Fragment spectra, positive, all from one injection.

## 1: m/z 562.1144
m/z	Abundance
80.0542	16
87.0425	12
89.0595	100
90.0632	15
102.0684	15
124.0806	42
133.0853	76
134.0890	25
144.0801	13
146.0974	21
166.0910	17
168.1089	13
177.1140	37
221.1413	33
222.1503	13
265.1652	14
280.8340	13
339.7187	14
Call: Small ions: 144.0801 C10H10N+, 89.0595 C4H9O2+. RT = 4.3 min

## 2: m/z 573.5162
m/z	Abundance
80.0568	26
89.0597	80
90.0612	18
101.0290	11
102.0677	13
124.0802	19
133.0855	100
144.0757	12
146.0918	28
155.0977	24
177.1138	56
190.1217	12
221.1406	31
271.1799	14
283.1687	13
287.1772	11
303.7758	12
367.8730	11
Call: Small ions: 146.0918 C5H12N3O2+, 133.0855 C6H13O3+, 89.0597 C4H9O2+. RT = 4.5 min

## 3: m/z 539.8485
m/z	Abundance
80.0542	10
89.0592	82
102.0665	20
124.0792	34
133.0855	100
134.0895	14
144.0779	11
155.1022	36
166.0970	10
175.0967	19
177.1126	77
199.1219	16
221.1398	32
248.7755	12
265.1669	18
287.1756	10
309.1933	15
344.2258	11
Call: Small ions: 166.0970 C8H12N3O+, 133.0855 C6H13O3+, 89.0592 C4H9O2+. RT = 4.2 min

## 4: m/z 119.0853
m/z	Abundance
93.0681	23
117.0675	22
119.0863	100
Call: Ion formula C9H11+; adduct and structure open. A better scan would help confirm this. RT = 5.3 min

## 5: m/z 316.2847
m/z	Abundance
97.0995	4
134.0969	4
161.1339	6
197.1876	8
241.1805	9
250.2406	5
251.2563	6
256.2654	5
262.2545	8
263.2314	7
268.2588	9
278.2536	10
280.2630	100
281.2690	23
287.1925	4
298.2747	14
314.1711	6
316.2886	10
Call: Ion formula C18H38NO3+; adduct and structure open. (p = 0.99). RT = 5.2 min.
Chance of each structure for C18H34O3 [M+NH4]+: 0.30 FA 18:1+1O, CCCCCCCCC1OC1CCCCCCCC(=O)O; 0.70 other
Peak formulas, by exact mass: 280.2630 C18H34NO+; 298.2747 C18H36NO2+

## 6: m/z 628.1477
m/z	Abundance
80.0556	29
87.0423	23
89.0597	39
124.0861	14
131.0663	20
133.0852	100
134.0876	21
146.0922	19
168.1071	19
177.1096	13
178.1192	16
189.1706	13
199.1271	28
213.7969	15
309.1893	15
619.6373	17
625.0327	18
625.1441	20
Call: Small ions: 146.0922 C5H12N3O2+, 124.0861 C6H10N3+, 89.0597 C4H9O2+. RT = 4.3 min

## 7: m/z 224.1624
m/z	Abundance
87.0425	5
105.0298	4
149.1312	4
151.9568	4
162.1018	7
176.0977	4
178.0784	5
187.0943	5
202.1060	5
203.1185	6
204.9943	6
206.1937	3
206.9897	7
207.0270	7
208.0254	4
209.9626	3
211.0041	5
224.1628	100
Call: Ion formula probably C11H23NNaO2+. Another ion of the same compound would help confirm this. RT = 4.6 min

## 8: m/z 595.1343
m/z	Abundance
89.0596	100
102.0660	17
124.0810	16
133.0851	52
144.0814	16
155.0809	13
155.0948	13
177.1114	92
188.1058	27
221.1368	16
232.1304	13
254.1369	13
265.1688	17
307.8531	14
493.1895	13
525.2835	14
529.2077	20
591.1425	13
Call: Small ions: 102.0660 C3H8N3O+, 89.0596 C4H9O2+. RT = 4.3 min

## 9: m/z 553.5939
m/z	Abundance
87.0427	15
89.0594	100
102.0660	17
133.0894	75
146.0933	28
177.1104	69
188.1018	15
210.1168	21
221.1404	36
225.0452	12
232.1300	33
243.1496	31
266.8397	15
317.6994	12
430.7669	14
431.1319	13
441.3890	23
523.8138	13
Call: Small ions: 102.0660 C3H8N3O+, 89.0594 C4H9O2+. RT = 4.3 min

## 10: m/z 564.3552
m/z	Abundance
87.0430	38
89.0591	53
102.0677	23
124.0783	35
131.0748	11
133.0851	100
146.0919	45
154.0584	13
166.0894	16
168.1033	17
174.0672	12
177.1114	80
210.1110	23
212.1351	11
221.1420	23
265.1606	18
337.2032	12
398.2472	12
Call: Small ions: 146.0919 C5H12N3O2+, 89.0591 C4H9O2+. RT = 4.3 min

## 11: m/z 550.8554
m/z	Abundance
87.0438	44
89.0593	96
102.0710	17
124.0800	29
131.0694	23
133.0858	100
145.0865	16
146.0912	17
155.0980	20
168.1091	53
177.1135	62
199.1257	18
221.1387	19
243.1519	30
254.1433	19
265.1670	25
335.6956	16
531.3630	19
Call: Small ions: 133.0858 C6H13O3+, 89.0593 C4H9O2+, 87.0438 C4H7O2+. RT = 4.2 min

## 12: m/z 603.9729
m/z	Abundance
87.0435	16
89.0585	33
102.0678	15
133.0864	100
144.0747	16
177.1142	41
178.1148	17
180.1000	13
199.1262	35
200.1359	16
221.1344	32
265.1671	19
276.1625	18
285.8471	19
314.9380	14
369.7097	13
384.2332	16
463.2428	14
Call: Small ions: 133.0864 C6H13O3+, 87.0435 C4H7O2+. RT = 4.4 min

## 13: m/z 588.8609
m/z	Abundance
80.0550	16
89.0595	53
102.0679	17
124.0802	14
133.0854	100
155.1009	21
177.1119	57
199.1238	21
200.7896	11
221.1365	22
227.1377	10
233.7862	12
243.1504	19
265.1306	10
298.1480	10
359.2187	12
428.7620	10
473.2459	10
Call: Small ions: 133.0854 C6H13O3+, 89.0595 C4H9O2+. RT = 4.3 min

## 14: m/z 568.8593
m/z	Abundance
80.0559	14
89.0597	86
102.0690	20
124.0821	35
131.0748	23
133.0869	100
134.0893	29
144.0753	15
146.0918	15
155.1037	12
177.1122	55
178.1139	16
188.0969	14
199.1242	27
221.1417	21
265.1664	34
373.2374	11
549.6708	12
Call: Small ions: 146.0918 C5H12N3O2+, 89.0597 C4H9O2+. RT = 4.3 min

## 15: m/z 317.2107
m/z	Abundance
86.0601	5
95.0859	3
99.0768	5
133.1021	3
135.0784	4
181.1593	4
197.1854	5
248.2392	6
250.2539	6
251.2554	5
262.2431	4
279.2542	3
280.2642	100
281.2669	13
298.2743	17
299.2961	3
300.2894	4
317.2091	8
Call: Ion formula C20H29O3+; adduct and structure open. A better scan would help confirm this. Some main peaks are unassigned, so the spectrum may be mixed. RT = 5.3 min

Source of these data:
Organism or sample type: Homo sapiens
Mass spectrometer: maXis impact HD
Sample: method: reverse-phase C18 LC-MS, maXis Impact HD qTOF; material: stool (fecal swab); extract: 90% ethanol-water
Study: American Gut Phase 1 - Metabolomics
